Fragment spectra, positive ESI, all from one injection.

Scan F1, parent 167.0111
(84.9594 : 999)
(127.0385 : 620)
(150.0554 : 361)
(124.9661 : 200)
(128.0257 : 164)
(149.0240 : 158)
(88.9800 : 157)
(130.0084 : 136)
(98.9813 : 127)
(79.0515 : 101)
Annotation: Neutral losses: C3H6 to 124.9661. Elutes at 665 s.

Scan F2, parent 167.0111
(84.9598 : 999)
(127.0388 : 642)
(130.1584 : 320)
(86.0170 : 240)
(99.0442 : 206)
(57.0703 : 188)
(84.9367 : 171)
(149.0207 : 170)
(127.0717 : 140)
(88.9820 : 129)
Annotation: Small ions: 99.0442 C5H7O2+. Elutes at 668 s.

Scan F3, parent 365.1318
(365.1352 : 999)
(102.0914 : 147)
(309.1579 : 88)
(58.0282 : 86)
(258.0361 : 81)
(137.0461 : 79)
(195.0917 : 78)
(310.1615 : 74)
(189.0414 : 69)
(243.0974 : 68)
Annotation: Best ion formula, uncertain: C20H22NaO5+. A better scan would help confirm this. Elutes at 668 s.

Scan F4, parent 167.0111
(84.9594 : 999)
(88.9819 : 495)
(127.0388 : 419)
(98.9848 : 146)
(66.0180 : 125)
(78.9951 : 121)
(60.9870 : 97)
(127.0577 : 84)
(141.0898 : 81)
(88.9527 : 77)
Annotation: No annotation. Elutes at 670 s.

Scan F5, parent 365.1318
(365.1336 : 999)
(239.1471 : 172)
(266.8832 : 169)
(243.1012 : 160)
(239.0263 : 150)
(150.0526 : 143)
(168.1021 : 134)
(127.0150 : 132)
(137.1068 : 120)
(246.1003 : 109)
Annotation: Small ions: 168.1021 C9H14NO2+, 137.1068 C8H13N2+. Elutes at 670 s.

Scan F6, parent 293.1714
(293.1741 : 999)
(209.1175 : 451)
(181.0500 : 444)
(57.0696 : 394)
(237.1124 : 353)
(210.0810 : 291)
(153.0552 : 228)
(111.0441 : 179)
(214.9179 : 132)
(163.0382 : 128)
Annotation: Neutral losses: C4H8 to 237.1124. Best ion formula, uncertain: C17H25O4+. A better scan would help confirm this. Elutes at 673 s.

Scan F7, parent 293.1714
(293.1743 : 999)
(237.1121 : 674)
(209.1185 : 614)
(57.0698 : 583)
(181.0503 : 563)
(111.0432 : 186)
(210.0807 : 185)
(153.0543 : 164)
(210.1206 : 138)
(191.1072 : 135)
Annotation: Neutral losses: C4H8 to 237.1121. Small ions: 57.0698 C4H9+. Elutes at 675 s.

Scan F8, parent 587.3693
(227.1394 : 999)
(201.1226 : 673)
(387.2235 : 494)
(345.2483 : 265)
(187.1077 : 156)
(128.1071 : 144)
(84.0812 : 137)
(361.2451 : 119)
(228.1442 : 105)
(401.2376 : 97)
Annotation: [M+H]+ of C27H50N6O8; probably CC(=O)NCCCCCNC(=O)CCC(=O)NCCCCCN(O)C(=O)CCC(=O)NCCCCCN(O)C(C)=O or a near isomer. Class: Fatty Acyls. A better scan would help confirm this. Elutes at 676 s.
Ranked candidates for C27H50N6O8 [M+H]+: CC(=O)NCCCCCNC(=O)CCC(=O)NCCCCCN(O)C(=O)CCC(=O)NCCCCCN(O)C(C)=O: 12% | CC(=O)NCCCCCNC(=O)CCC(=O)N(O)CCCCCNC(=O)CCC(=O)N(O)CCCCCNC(C)=O: 5% | not listed: 83%

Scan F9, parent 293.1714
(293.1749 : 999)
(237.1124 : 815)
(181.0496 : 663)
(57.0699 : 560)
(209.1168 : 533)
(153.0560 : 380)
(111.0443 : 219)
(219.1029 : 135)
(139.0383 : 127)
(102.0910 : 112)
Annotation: Neutral losses: C4H8 to 237.1124. Best ion formula, uncertain: C17H25O4+. A better scan would help confirm this. Elutes at 678 s.

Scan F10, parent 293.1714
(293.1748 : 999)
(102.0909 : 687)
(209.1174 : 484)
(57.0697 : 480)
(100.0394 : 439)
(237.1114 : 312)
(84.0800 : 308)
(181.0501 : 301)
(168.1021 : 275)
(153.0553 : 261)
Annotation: Neutral losses: C4H8 to 237.1114. Small ions: 102.0909 C5H12NO+, 100.0394 C4H6NO2+, 57.0697 C4H9+. Elutes at 680 s.

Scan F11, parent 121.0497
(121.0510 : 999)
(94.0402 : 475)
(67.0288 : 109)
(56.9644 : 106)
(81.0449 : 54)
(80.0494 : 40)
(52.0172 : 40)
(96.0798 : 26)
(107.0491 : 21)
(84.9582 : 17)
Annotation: Neutral losses: HCN to 94.0402. [M+H]+ of C5H4N4; best candidate, uncertain: Purine, c1ncc2nc[nH]c2n1. Elutes at 686 s.
Ranked candidates for C5H4N4 [M+H]+: Purine, c1ncc2nc[nH]c2n1: 69% | 2,4,7,8-tetrazabicyclo[4.2.1]nona-1(8),2,4,6(9)-tetraene, C1=NC=Nc2cc1[nH]n2: 3% | not listed: 28%

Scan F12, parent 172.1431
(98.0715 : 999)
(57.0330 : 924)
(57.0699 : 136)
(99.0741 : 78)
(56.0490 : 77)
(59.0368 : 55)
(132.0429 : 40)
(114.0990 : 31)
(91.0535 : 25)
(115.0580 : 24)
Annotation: Ion C8H18N3O+, likely [M+H]+ of C8H17N3O; structure open. Elutes at 691 s.

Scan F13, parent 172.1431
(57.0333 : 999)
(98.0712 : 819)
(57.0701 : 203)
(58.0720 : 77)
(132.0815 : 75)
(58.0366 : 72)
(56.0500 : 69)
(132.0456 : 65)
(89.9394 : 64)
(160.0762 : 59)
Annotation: Small ions: 98.0712 C4H8N3+, 57.0701 C4H9+, 57.0333 C3H5O+, 56.0500 C3H6N+. Candidate ion formulas, none certain: C8H18N3O+ (score 0.24, explains 46%). Elutes at 693 s.

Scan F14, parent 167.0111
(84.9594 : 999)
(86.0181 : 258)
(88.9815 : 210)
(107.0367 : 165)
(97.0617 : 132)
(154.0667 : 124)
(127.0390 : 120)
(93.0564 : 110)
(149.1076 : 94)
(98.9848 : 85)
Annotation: Not annotated. Elutes at 694 s.

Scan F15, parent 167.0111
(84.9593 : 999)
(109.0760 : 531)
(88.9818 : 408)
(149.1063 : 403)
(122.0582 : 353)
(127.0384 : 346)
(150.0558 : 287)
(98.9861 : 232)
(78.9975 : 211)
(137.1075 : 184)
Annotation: No confident match or formula. Elutes at 696 s.

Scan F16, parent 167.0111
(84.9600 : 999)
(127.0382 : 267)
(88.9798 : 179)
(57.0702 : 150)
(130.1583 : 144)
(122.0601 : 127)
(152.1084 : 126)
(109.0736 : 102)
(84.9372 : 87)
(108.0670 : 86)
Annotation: Unassigned. Elutes at 698 s.

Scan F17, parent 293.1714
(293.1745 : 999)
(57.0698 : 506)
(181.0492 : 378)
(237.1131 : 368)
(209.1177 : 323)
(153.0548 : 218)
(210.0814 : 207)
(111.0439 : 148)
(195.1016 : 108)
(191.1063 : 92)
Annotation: Best ion formula, uncertain: C17H25O4+. A better scan would help confirm this. Elutes at 698 s.

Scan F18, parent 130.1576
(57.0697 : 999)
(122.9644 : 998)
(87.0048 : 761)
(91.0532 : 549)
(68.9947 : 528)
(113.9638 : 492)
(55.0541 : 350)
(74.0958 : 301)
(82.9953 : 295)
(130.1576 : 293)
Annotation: Neutral losses: C4H8 to 74.0958. Fragments: 57.0697 C4H9+, 55.0541 C4H7+. Best ion formula, uncertain: C8H20N+. Some main peaks are unassigned, so the spectrum may be mixed. Elutes at 701 s.

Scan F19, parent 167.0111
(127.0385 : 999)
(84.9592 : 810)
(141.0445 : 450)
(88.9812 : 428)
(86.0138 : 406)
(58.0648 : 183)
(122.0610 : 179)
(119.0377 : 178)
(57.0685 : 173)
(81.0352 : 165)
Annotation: Unknown. Elutes at 703 s.

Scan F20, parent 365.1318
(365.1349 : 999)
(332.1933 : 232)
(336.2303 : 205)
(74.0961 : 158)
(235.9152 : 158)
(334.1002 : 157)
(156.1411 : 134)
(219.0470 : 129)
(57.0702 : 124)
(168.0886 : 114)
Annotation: Small ions: 74.0961 C4H12N+, 57.0702 C4H9+. Elutes at 703 s.

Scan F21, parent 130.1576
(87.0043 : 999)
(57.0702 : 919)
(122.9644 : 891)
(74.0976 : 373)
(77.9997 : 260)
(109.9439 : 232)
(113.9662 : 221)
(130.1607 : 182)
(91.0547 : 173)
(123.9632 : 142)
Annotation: Best ion formula, uncertain: C8H20N+. Some main peaks are unassigned, so the spectrum may be mixed. Elutes at 704 s.

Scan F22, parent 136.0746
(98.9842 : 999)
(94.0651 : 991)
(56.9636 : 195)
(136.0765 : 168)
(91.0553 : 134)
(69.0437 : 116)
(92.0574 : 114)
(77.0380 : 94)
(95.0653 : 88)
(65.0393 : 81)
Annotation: Neutral losses: C2H2O to 94.0651, CH3NO to 91.0553. Ion formula C8H10NO+; adduct and structure open. Some main peaks are unassigned, so the spectrum may be mixed. Elutes at 706 s.

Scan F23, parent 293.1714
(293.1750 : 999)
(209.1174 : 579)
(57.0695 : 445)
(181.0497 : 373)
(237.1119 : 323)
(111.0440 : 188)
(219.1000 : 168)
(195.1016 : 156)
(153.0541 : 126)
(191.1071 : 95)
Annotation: Neutral losses: C4H8 to 237.1119. Best ion formula, uncertain: C17H25O4+. A better scan would help confirm this. Elutes at 716 s.

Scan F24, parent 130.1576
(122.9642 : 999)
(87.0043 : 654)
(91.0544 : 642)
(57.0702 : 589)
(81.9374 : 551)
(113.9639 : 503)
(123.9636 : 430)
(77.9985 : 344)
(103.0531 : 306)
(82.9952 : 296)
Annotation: Best ion formula, uncertain: C8H20N+. Some main peaks are unassigned, so the spectrum may be mixed. Elutes at 717 s.

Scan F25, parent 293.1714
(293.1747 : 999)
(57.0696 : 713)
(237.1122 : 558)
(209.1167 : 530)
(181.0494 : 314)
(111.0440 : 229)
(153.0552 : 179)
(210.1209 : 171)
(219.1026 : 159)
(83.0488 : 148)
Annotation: Neutral losses: C4H8 to 237.1122. Best ion formula, uncertain: C17H25O4+. A better scan would help confirm this. Elutes at 719 s.

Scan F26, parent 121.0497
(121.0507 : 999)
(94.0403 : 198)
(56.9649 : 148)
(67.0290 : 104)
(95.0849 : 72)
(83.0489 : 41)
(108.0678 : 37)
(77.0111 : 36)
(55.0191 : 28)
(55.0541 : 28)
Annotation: Neutral losses: HCN to 94.0403. Tentatively Purine, c1ncc2nc[nH]c2n1 or a related isomer (C5H4N4, [M+H]+). Elutes at 722 s.

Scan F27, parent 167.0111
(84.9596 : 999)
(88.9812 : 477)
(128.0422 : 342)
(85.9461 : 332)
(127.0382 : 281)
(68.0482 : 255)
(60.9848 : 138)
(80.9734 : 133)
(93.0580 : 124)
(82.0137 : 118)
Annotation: Likely inorganic or metal-containing ion. A better scan would help confirm this. Elutes at 722 s.

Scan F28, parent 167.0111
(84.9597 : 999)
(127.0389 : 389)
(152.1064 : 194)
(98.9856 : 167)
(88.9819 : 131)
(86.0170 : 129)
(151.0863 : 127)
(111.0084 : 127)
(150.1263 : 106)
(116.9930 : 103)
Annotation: Likely inorganic or metal-containing ion. A better scan would help confirm this. Elutes at 724 s.

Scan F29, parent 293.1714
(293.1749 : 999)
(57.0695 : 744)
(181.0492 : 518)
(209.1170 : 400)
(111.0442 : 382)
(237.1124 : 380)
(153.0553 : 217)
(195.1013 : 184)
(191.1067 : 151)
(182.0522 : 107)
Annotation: Neutral losses: C4H8 to 237.1124. Best ion formula, uncertain: C17H25O4+. A better scan would help confirm this. Elutes at 724 s.

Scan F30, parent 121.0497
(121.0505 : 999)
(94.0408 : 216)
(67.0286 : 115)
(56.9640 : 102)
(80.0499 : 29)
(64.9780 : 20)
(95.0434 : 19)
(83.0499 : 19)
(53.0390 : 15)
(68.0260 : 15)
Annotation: Neutral losses: HCN to 94.0408. [M+H]+ of C5H4N4; best candidate, uncertain: Purine, c1ncc2nc[nH]c2n1. A better scan would help confirm this. Elutes at 724 s.
Ranked candidates for C5H4N4 [M+H]+: Purine, c1ncc2nc[nH]c2n1: 67% | 2-(1H-azirin-2-yl)-1,3,5-triazine, C1=C(c2ncncn2)N1: 5% | 1H-pyrrolo[2,3-d]imidazol-5-imine, N=C1C=c2[nH]cnc2=N1: 5% | 2,4,7,8-tetrazabicyclo[4.2.1]nona-1(8),2,4,6(9)-tetraene, C1=NC=Nc2cc1[nH]n2: 3% | not listed: 20%

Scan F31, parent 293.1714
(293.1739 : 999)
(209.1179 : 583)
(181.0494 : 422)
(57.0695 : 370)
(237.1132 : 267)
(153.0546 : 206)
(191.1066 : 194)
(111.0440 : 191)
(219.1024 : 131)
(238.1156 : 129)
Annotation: Best ion formula, uncertain: C17H25O4+. A better scan would help confirm this. Elutes at 726 s.

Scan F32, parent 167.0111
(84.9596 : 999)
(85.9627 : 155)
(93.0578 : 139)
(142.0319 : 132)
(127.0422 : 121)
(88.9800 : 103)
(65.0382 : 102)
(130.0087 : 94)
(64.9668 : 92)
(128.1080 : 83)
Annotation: Likely inorganic or metal-containing ion. A better scan would help confirm this. Elutes at 726 s.

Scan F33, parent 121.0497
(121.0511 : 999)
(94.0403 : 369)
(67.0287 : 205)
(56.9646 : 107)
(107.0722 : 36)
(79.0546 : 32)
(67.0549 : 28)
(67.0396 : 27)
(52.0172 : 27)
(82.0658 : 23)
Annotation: Neutral losses: HCN to 94.0403. [M+H]+ of C5H4N4; best candidate, uncertain: Purine, c1ncc2nc[nH]c2n1. A better scan would help confirm this. Elutes at 729 s.
Ranked candidates for C5H4N4 [M+H]+: Purine, c1ncc2nc[nH]c2n1: 67% | 2-(1H-azirin-2-yl)-1,3,5-triazine, C1=C(c2ncncn2)N1: 5% | 1H-pyrrolo[2,3-d]imidazol-5-imine, N=C1C=c2[nH]cnc2=N1: 5% | 2,4,7,8-tetrazabicyclo[4.2.1]nona-1(8),2,4,6(9)-tetraene, C1=NC=Nc2cc1[nH]n2: 3% | not listed: 20%

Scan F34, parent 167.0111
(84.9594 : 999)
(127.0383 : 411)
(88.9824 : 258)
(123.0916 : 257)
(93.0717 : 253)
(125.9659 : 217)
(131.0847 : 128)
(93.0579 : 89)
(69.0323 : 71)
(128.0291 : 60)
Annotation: Likely inorganic or metal-containing ion. A better scan would help confirm this. Elutes at 731 s.

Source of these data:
Species: Streptomyces sp.
Study design: An endophytic Streptomyces strain from Citrus was cultured in two media and analysed by LC-MS for molecular networking. Culture broth (Meio) and mycelium (Micelio) extracts, some with XAD resin, were compared.
Medium: GYM
Strain: CBMAI 2043
Material: culture broth
Title: Endophytic Streptomyces sp. CBMAI 2043
